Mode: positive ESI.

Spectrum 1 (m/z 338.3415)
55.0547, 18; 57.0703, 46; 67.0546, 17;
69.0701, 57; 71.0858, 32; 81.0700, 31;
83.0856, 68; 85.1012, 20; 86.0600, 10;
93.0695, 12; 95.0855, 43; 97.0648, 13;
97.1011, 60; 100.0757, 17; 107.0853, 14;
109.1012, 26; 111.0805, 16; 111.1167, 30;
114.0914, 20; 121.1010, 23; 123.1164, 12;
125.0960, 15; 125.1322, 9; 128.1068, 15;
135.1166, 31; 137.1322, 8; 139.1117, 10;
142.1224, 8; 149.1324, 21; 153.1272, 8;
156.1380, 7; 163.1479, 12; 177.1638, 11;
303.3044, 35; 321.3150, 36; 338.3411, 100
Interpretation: Likely formula C22H43NO ([M+H]+, ion C22H44NO+). Estimated probability 0.95. It comes off at 8.4 min.
Annotated peaks: 55.0547 = C4H7+ | 57.0703 = C4H9+ | 67.0546 = C5H7+ | 69.0701 = C5H9+ | 71.0858 = C5H11+ | 81.0700 = C6H9+ | 83.0856 = C6H11+ | 85.1012 = C6H13+ | 86.0600 = C4H8NO+ | 93.0695 = C7H9+ | 95.0855 = C7H11+ | 97.0648 = C6H9O+ | 97.1011 = C7H13+ | 100.0757 = C5H10NO+ | 107.0853 = C8H11+ | 109.1012 = C8H13+ | 111.0805 = C7H11O+ | 111.1167 = C8H15+ | 114.0914 = C6H12NO+ | 121.1010 = C9H13+ | 123.1164 = C9H15+ | 125.0960 = C8H13O+ | 125.1322 = C9H17+ | 128.1068 = C7H14NO+ | 135.1166 = C10H15+ | 137.1322 = C10H17+ | 139.1117 = C9H15O+ | 142.1224 = C8H16NO+ | 149.1324 = C11H17+ | 153.1272 = C10H17O+ | 156.1380 = C9H18NO+ | 163.1479 = C12H19+ | 177.1638 = C13H21+ | 303.3044 = C22H39+ (H2O + NH3 lost) | 321.3150 = C22H41O+ (NH3 lost) | 338.3411 = C22H44NO+ (precursor)

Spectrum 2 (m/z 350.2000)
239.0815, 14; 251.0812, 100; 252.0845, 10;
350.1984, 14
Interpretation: Candidate ion formulas, none certain: C19H29ClN3O+ (84% of fragment height); C16H32NO5S+ (84% of fragment height). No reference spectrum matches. It comes off at 8.4 min.

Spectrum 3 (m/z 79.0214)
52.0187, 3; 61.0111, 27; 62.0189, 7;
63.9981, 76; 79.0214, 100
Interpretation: Dimethyl sulfoxide, C[S+](C)[O-]; C2H6OS, [M+H]+. No standard was run. Estimated probability 0.90. It comes off at 8.4 min.
Annotated peaks: 61.0111 = C2H5S+ (H2O lost) | 79.0214 = C2H7OS+ (precursor)
Chance of each structure for C2H6OS [M+H]+: Dimethyl sulfoxide, C[S+](C)[O-] 90% | other 10%

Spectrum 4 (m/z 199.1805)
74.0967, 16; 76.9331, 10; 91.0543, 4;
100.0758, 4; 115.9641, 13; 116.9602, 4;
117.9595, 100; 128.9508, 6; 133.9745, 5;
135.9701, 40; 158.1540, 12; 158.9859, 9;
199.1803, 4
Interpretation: Best ion formula, uncertain: C11H23N2O+. Some main peaks are unassigned, so the spectrum may be mixed. It comes off at 8.4 min.

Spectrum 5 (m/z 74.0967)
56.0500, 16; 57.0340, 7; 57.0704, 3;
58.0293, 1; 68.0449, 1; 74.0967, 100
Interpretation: The ion is C4H12N+. It comes off at 8.4 min.

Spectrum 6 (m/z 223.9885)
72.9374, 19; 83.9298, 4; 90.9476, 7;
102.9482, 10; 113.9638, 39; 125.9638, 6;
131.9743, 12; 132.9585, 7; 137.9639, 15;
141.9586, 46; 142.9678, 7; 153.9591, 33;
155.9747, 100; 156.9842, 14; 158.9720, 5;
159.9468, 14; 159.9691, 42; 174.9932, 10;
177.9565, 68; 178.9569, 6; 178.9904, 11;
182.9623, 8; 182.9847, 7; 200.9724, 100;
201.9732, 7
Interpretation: Likely inorganic or metal-containing ion. Estimated probability 0.80. It comes off at 8.4 min.

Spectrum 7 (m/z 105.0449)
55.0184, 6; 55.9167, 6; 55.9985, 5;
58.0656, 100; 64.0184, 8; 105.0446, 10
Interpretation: Formula: undetermined. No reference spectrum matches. It comes off at 8.4 min.

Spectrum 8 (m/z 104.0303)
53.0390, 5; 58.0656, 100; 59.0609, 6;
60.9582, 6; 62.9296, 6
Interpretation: Formula: undetermined. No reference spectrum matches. It comes off at 8.4 min.

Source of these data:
Source given for the study: food fermentation metagenome
Mass spectrometer: Q Exactive
Preparation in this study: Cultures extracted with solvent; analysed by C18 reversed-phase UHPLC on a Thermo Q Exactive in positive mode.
Method: C18 RP-UHPLC positive, Q Exactive
Title: cheese cultures - Jan 2018
